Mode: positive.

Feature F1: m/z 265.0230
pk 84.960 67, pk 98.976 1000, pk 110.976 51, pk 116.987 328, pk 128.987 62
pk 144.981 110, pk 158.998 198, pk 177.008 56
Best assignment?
Likely calcium adduct ion: CaC7H13O8+. (p = 0.92). Eluted at 0.7 min.

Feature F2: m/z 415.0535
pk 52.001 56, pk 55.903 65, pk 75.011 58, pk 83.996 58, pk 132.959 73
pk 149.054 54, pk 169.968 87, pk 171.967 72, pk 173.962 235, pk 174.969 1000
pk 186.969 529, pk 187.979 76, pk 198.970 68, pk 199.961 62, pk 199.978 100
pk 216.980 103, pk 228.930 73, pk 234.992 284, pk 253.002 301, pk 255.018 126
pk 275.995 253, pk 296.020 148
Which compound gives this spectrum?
Reads as inorganic or metal-containing ion. (p = 0.65). Eluted at 0.7 min.

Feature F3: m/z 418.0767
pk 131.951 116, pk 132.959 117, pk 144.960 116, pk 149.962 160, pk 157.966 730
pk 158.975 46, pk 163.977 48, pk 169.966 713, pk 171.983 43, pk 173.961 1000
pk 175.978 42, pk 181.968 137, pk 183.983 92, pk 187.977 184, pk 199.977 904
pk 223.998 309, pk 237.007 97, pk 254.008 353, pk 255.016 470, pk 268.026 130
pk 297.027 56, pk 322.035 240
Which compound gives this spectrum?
Reads as inorganic or metal-containing ion. (p = 0.80). Eluted at 0.7 min.

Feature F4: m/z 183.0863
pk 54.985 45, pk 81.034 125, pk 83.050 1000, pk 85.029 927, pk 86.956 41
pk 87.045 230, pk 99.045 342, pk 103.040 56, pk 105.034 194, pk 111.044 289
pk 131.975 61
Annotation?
[M+H]+ of C6H14O6; a weak lead is Mannitol, OCC(O)C(O)C(O)C(O)CO or something close to it. Class: Organooxygen compounds. (p = 0.69). Eluted at 0.8 min.
Chance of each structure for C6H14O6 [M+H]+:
- 0.69 Mannitol, OCC(O)C(O)C(O)C(O)CO
- 0.31 other
Peak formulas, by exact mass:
- m/z 81.034 C5H5O+
- m/z 83.050 C5H7O+
- m/z 85.029 C4H5O2+ (loss of C2H10O4)
- m/z 87.045 C4H7O2+ (loss of C2H8O4)
- m/z 99.045 C5H7O2+ (loss of CH8O4)
- m/z 103.040 C4H7O3+ (loss of C2H8O3)
- m/z 111.044 C6H7O2+ (loss of H8O4)

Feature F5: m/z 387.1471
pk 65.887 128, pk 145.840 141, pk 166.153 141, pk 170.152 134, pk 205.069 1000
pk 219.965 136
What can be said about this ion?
Ion formula C12H28NaO12+; adduct and structure open. Another ion of the same compound would help confirm this. Eluted at 0.8 min.

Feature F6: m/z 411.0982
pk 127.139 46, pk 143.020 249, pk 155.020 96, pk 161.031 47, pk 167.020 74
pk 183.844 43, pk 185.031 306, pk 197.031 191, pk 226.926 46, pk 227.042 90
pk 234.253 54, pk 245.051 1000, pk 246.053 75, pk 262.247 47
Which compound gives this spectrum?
Formula candidates: C15H25O9P2+, score 0.10. Eluted at 0.9 min.

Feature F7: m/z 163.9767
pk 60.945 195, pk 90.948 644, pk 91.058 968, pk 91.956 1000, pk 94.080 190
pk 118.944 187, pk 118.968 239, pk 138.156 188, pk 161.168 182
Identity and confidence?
Reads as inorganic or metal-containing ion. (p = 0.80). Eluted at 0.9 min.

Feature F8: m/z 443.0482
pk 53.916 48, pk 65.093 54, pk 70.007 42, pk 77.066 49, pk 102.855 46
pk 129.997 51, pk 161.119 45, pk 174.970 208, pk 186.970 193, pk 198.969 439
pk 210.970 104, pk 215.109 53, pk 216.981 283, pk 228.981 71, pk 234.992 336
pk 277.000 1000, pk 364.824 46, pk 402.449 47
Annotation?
Unassigned. Eluted at 0.9 min.

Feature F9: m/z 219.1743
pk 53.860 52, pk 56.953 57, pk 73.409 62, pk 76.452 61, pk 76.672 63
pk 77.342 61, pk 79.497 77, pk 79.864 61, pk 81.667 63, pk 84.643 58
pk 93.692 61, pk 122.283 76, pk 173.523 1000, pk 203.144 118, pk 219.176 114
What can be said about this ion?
Best ion formula, uncertain: C15H23O+. This scan alone may not settle the call. Much of the strong signal is not assigned to this ion. Eluted at 1.4 min.

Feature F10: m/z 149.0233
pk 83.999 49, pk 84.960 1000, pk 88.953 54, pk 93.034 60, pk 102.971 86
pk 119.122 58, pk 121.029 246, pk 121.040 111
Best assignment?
Reads as inorganic or metal-containing ion. (p = 0.80). Eluted at 3.6 min.

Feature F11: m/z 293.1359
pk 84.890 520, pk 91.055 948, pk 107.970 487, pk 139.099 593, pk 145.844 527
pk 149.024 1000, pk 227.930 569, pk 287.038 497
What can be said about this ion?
Best ion formula, uncertain: C14H22NaO5+. Another ion of the same compound would help confirm this. Much of the strong signal is not assigned to this ion. Eluted at 9.4 min.

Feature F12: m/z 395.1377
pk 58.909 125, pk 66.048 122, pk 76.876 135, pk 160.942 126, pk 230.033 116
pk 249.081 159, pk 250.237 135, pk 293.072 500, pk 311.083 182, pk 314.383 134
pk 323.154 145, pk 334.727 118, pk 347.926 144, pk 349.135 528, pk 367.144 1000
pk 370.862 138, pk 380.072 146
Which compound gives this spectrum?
Losses from the precursor: CO to 367.144, CH2O2 to 349.135, C6H10O4 to 249.081. Formula candidates: C16H27O9S+, score 0.37. Eluted at 9.6 min.

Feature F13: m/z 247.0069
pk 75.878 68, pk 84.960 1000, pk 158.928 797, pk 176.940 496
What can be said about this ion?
Reads as inorganic or metal-containing ion. (p = 0.80). Eluted at 9.6 min.

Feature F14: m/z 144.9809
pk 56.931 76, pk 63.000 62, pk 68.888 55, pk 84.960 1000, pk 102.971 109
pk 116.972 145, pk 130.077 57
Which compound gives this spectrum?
Reads as inorganic or metal-containing ion. (p = 0.80). Eluted at 10.2 min.

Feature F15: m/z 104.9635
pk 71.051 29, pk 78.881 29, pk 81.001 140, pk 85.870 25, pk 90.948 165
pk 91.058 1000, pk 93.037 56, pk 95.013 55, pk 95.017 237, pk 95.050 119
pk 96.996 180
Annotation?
No confident match or formula. Eluted at 13.7 min.

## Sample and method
Instrument: Thermo Fusion
Run type: standard
Material: metabolite standards
Project: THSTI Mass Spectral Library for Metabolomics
Tags: metabolomics, standards
